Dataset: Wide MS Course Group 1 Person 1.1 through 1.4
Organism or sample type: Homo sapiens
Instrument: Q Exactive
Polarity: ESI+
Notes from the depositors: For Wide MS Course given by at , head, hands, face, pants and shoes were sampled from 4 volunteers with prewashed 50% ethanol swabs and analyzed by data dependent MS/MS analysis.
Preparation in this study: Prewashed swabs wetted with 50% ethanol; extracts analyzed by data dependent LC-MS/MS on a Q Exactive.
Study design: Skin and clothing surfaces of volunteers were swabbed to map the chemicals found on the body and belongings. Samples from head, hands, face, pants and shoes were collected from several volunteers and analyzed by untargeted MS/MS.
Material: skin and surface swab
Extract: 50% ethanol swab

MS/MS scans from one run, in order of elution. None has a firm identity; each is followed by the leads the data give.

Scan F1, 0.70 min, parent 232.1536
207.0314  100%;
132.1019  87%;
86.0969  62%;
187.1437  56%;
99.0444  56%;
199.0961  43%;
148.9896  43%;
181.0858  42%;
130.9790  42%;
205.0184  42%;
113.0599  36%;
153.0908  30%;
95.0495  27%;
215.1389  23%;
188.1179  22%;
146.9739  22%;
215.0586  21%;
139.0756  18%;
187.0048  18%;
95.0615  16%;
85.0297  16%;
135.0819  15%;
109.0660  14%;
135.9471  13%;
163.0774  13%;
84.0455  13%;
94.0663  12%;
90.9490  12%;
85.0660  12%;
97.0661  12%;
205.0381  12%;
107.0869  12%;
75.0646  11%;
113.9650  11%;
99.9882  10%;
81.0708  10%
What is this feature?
Best ion formula, uncertain: C11H22NO4+. Much of the strong signal is not assigned to this ion.

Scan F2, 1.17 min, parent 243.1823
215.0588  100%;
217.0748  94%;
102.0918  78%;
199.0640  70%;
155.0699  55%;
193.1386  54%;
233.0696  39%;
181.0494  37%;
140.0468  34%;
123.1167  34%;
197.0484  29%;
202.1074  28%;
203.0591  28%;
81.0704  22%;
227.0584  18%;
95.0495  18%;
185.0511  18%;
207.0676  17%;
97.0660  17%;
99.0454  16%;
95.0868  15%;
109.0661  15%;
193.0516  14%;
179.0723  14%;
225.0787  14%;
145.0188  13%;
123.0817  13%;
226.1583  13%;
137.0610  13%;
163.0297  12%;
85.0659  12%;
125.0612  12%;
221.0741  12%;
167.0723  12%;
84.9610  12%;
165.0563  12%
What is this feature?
Small ions: 123.1167 C9H15+, 102.0918 C5H12NO+, 81.0704 C6H9+. No formula scored well. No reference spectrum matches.

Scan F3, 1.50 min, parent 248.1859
167.1065  100% (C10H15O2+ (C2H11NO2 lost));
85.0654  53% (C5H9O+ (C7H17NO3 lost));
185.1174  39% (C10H17O3+ (C2H9NO lost));
124.0874  24%;
99.0454  19%;
111.0819  19%;
149.0977  19%;
109.0662  17%;
121.1029  16%;
107.0869  13%;
81.0710  11%;
125.0975  11%;
139.1128  9%;
95.0500  7% (C6H7O+ (C6H19NO3 lost));
137.0610  7%;
95.0867  6%;
195.1043  6%;
84.9608  6%;
131.0863  6% (C10H11+ (C2H15NO4 lost));
168.1115  6%;
186.1223  6%;
93.0710  6%;
248.1889  5%;
153.0921  5%;
213.1135  5%;
173.0979  4%;
189.1290  4%;
231.1422  4%;
97.0659  4%;
86.0972  4%;
167.0736  4%;
212.1656  4%;
192.9127  4%;
133.1030  4%;
135.0820  4%;
137.0982  4%
Annotation?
Likely formula C12H22O4 ([M+NH4]+, ion C12H26NO4+).

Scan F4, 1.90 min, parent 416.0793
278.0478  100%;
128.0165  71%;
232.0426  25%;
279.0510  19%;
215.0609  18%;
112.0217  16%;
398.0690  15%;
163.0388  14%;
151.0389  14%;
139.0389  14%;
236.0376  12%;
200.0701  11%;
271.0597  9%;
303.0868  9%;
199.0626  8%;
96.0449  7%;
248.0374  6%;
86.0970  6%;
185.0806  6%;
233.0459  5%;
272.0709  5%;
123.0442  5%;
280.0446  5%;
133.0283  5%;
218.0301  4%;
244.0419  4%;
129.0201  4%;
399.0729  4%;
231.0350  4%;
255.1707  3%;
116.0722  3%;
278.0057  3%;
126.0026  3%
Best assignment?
Neutral losses: H2O to 398.0690. Ranked ion formulas (unconfirmed): C20H18NO7S+ (97% of fragment height). Assuming C20H18NO7S+: fragment formulas: 398.0690 C20H16NO6S+, 303.0868 C16H15O6+, 280.0446 C12H10NO7+, 278.0478 C13H12NO4S+, 272.0709 C18H10NO2+, 271.0597 C15H11O5+, 248.0374 C12H10NO3S+, 244.0419 C13H10NO2S+, 236.0376 C11H10NO3S+, 232.0426 C12H10NO2S+, 218.0301 C7H8NO7+, 200.0701 C12H10NO2+, 163.0388 C9H7O3+, 151.0389 C8H7O3+, 139.0389 C7H7O3+, 133.0283 C8H5O2+, 128.0165 C5H6NOS+, 123.0442 C7H7O2+, 112.0217 C5H6NS+, 96.0449 C5H6NO+. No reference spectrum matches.

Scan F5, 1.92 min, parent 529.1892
529.1887  100% (C22H34NaO13+ precursor);
317.0836  15% (C11H18NaO9+);
205.0505  3% (C11H9O4+);
234.0903  3%;
318.0930  2%;
102.0926  2%;
235.0966  2% (C13H15O4+);
397.1524  1%;
229.0715  1% (C10H13O6+);
513.1947  1%;
184.0738  1%;
123.0452  1%;
167.0717  1%;
185.0824  1%;
137.0612  1%;
85.0294  1%;
441.1472  1%;
430.2922  1%;
86.0979  1%;
270.1728  1%
Identity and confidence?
Likely formula C22H34O13 ([M+Na]+, ion C22H34NaO13+). A better scan would help confirm this.

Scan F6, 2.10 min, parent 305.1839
305.1833  100% (C15H26N2NaO3+ precursor);
207.1378  17% (C13H19O2+ (C2H7N2NaO lost));
225.1483  12% (C13H21O3+ (C2H5N2Na lost));
243.1589  10% (C14H22NNaO+•);
149.0961  6% (C10H13O+ (C5H13N2NaO2 lost));
101.0601  5% (C5H9O2+);
153.0909  4% (C9H13O2+ (C6H13N2NaO lost));
99.0444  4% (C5H7O2+);
143.1066  4% (C8H15O2+ (C7H11N2NaO lost));
95.0495  3% (C6H7O+);
125.0976  3%;
123.0443  3% (C7H7O2+ (C8H19N2NaO lost));
123.0807  2%;
109.0650  2% (C7H9O+ (C8H17N2NaO2 lost));
189.1273  2% (C13H17O+ (C2H9N2NaO2 lost));
167.1065  2% (C10H15O2+ (C5H11N2NaO lost));
223.1323  1% (C13H19O3+ (C2H7N2Na lost));
109.1016  1% (C8H13+ (C7H13N2NaO3 lost));
127.0392  1% (C6H7O3+ (C9H19N2Na lost));
107.0871  1%;
208.1416  1%;
241.1430  1%;
139.0389  1% (C7H7O3+ (C8H19N2Na lost));
127.1117  1% (C8H15O+ (C7H11N2NaO2 lost));
121.1016  1%;
161.1323  1% (C12H17+ (C3H9N2NaO3 lost));
141.0909  1% (C8H13O2+ (C7H13N2NaO lost));
119.0870  1%;
135.0821  1%;
137.0978  1%;
85.0298  1%;
139.0768  1%;
83.0505  1%;
103.0405  1%;
181.0519  1%;
226.1555  1%
Annotation?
Best ion formula, uncertain: C15H26N2NaO3+. Another ion of the same compound would help confirm this.

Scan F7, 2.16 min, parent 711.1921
127.0406  100%;
139.0388  82% (C7H7O3+);
291.0857  69% (C15H15O6+);
123.0441  60% (C7H7O2+);
163.0388  58% (C9H7O3+);
271.0594  37% (C15H11O5+);
289.0703  29% (C15H13O6+);
135.0457  28%;
247.0600  26% (C13H11O5+);
409.0909  21% (C22H17O8+);
287.0597  20%;
467.1864  19% (C30H27O5+);
151.0389  19% (C8H7O3+);
165.0569  18%;
292.0886  11%;
259.0639  9%;
140.0439  8%;
147.0459  8%;
283.0648  8%;
275.0589  8%;
427.1094  8% (C15H23O14+);
128.0441  7%;
410.1016  7%;
243.0688  7%;
411.1148  7% (C15H23O13+);
257.0481  7%;
273.0803  7%;
301.0752  6%;
272.0678  6%;
245.0470  6%;
290.0767  5%;
205.0506  5%;
124.0487  3%;
164.0437  3%;
299.0581  3%;
468.1940  3%
Annotation?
Likely formula C35H34O16 ([M+H]+, ion C35H35O16+).
Ranked candidates for C35H34O16 [M+H]+: Oc1cc(O)c2c(c1)OC(c1ccc(O)c(O)c1)C(OC1OCC(O)C(O)C1O)C2c1c(O)cc(O)c2c1OC(c1ccc(O)c(O)c1)C(O)C2 (in silico) (0.16); Oc1cc(O)c2c(c1)OC(c1ccc(O)c(O)c1)C(O)C2c1c(OC2OCC(O)C(O)C2O)cc(O)c2c1OC(c1ccc(O)c(O)c1)C(O)C2 (0.06); none of these (0.78)

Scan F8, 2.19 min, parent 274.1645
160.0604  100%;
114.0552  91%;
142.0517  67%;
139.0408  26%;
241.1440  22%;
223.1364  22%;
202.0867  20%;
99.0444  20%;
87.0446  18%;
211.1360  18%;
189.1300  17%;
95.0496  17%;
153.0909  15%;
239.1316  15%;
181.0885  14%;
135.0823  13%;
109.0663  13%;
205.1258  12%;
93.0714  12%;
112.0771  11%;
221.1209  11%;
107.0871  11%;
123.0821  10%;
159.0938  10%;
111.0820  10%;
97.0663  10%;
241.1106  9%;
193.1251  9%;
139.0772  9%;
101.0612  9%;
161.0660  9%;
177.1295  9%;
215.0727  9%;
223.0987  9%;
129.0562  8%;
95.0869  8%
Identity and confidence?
The ion is C13H24NO5+. A better scan would help confirm this.

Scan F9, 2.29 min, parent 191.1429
149.0597  100%;
133.1011  93% (C10H13+ (C3H6O lost));
105.0702  57% (C8H9+ (C5H10O lost));
131.0491  55%;
147.1167  54% (C11H15+ (C2H4O lost));
173.0960  43%;
173.1323  33% (C13H17+ (H2O lost));
131.0855  29% (C10H11+ (C3H8O lost));
119.0857  28% (C9H11+ (C4H8O lost));
107.0858  27% (C8H11+ (C5H8O lost));
161.0595  26%;
133.0648  26% (C9H9O+ (C4H10 lost));
191.1428  25% (C13H19O+ precursor);
175.1117  23% (C12H15O+ (CH4 lost));
135.0805  19%;
121.0649  17% (C8H9O+ (C5H10 lost));
145.1011  17% (C11H13+ (C2H6O lost));
107.0494  16% (C7H7O+ (C6H12 lost));
167.9769  15%;
150.0628  14%;
93.0703  14% (C7H9+ (C6H10O lost));
147.0803  14% (C10H11O+ (C3H8 lost));
119.0493  13% (C8H7O+ (C5H12 lost));
157.1012  12% (C12H13+ (CH6O lost));
91.0546  12% (C7H7+ (C6H12O lost));
139.9821  11%;
81.0704  10% (C6H9+ (C7H10O lost));
149.0960  10% (C10H13O+ (C3H6 lost));
149.1325  10% (C11H17+ (C2H2O lost));
134.1062  10%;
147.0440  10%;
121.1012  10%;
175.0754  8%;
145.0647  8%;
95.0495  7% (C6H7O+ (C7H12 lost));
174.0995  7%
Which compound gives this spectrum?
The ion is C13H19O+.
Ranked candidates for C13H18O [M+H]+: 4-[(E)-but-2-enylidene]-3,5,5-trimethylcyclohex-2-en-1-one, CC=CC=C1C(C)=CC(=O)CC1(C)C (0.12); 4-(6,6-dimethyl-2-bicyclo[3.1.1]hept-2-enyl)but-3-en-2-one, CC(=O)C=CC1=CCC2CC1C2(C)C (0.08); none of these (0.80)

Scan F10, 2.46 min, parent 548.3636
89.0602  100% (C4H9O2+);
133.0859  91% (C6H13O3+);
177.1119  32% (C8H17O4+);
503.3062  18% (C22H47O12+ (C2H7N lost));
320.1015  14%;
249.1115  14% (C14H17O4+);
548.3634  13% (C24H54NO12+ precursor);
87.0445  10% (C4H7O2+);
206.0550  8%;
85.0289  7% (C4H5O2+);
504.3095  6%;
365.0838  6%;
134.0892  5%;
181.0496  5% (C9H9O4+);
487.3253  5%;
207.0617  5%;
167.0699  5% (C9H11O3+);
221.1374  5% (C10H21O5+);
90.0635  5%;
147.1166  5% (C11H15+);
131.0704  5% (C6H11O3+);
468.1714  4%;
232.1691  4%;
97.0285  4%;
468.6695  4%;
283.1750  3%;
127.0389  3%;
371.1150  3%;
98.9757  3%
What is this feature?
Likely formula C24H50O12 ([M+NH4]+, ion C24H54NO12+). Class: Organooxygen compounds.
Ranked candidates for C24H50O12 [M+NH4]+: CCOCCOCCOCCOCCOCCOCCOCCOCCOCCOCCOCCO (in silico) (0.13); none of these (0.87)

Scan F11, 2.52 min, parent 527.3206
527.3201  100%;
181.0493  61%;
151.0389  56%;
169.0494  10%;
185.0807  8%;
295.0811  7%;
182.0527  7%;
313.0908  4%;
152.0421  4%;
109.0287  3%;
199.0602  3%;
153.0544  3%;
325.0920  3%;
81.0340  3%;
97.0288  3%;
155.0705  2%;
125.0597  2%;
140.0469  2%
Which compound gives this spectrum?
Small ions: 153.0544 C8H9O3+, 109.0287 C6H5O2+. No formula scored well. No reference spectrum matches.

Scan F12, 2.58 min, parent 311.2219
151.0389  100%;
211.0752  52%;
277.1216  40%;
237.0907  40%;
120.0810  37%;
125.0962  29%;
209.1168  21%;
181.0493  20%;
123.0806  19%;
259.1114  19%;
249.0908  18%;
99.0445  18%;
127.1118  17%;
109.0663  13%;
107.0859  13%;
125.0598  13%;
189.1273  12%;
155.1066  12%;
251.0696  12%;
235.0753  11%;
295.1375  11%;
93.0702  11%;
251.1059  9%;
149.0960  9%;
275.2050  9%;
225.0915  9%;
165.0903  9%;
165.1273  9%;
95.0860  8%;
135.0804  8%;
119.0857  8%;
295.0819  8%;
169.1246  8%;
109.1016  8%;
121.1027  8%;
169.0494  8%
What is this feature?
Small ions: 165.1273 C11H17O+, 155.1066 C9H15O2+, 149.0960 C10H13O+, 127.1118 C8H15O+, 125.0598 C7H9O2+, 120.0810 C8H10N+, 119.0857 C9H11+, 109.1016 C8H13+, 107.0859 C8H11+, 99.0445 C5H7O2+, 95.0860 C7H11+, 93.0702 C7H9+. Commonly read as 120.0810 (phenylalanine immonium), though other structures fit. No formula scored well. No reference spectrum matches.

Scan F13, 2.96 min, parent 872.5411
89.0602  100% (C4H9O2+ (piece *CCOCCO));
133.0859  63% (C6H13O3+ (piece *CCOCCOCCO));
87.0445  23% (C4H7O2+);
177.1120  17% (C8H17O4+ (piece *CCOCCOCCOCCO));
131.0702  7% (C6H11O3+);
90.0633  5%;
175.0967  4%;
134.0893  3%
What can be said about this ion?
Likely OCCOCCOCCOCCOCCOCCOCCOCCOCCOCCOCCOCCOCCOCCOCCOCCOCCOCCOCCO (C38H78O20, [M+NH4]+).
Ranked candidates for C38H78O20 [M+NH4]+: OCCOCCOCCOCCOCCOCCOCCOCCOCCOCCOCCOCCOCCOCCOCCOCCOCCOCCOCCO (0.73); none of these (0.27)

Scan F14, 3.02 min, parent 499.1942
499.1934  100% (C25H32NaO9+ precursor);
181.0495  11% (C9H9O4+);
139.0390  4% (C7H7O3+);
137.0597  2% (C8H9O2+);
469.2483  2%;
161.0619  2%;
147.1169  2% (C11H15+);
182.0562  2%;
151.0391  2% (C8H7O3+);
89.0611  2%;
124.0772  2%;
193.0885  1%;
133.0860  1% (C6H13O3+);
99.0455  1%;
95.0506  1%;
271.1000  1%;
150.0934  1%;
105.0713  1%;
167.0723  1%;
337.1461  1%;
165.0931  1%;
107.0506  1%;
232.1724  1%;
133.0663  1%;
123.0452  1%;
147.0456  1%;
177.0571  1%;
301.1128  1%;
93.0711  1%;
199.0622  1%;
109.0661  1%;
163.0410  1%;
83.0502  1%;
151.0762  1% (C9H11O2+)
What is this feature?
Likely formula C25H32O9 ([M+Na]+, ion C25H32NaO9+). Another ion of the same compound would help confirm this.

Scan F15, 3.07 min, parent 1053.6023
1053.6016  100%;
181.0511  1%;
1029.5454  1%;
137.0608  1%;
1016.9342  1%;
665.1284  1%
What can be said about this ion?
Best ion formula, uncertain: C48H93O24+. Another ion of the same compound would help confirm this.

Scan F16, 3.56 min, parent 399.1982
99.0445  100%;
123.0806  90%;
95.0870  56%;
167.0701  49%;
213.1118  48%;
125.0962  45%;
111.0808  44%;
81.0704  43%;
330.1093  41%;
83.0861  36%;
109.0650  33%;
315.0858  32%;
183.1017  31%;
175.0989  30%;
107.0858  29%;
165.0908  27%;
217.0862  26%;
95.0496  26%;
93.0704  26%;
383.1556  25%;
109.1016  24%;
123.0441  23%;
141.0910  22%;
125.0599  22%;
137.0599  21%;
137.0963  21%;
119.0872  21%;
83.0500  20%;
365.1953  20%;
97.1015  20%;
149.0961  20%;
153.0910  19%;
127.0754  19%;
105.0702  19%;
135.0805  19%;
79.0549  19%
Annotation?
Small ions: 149.0961 C10H13O+, 141.0910 C8H13O2+, 137.0963 C9H13O+, 127.0754 C7H11O2+, 125.0599 C7H9O2+, 123.0441 C7H7O2+, 111.0808 C7H11O+, 109.1016 C8H13+, 109.0650 C7H9O+, 107.0858 C8H11+, 105.0702 C8H9+, 99.0445 C5H7O2+, 97.1015 C7H13+, 95.0496 C6H7O+, 93.0704 C7H9+, 83.0861 C6H11+, 81.0704 C6H9+, 79.0549 C6H7+. No formula scored well. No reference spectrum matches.
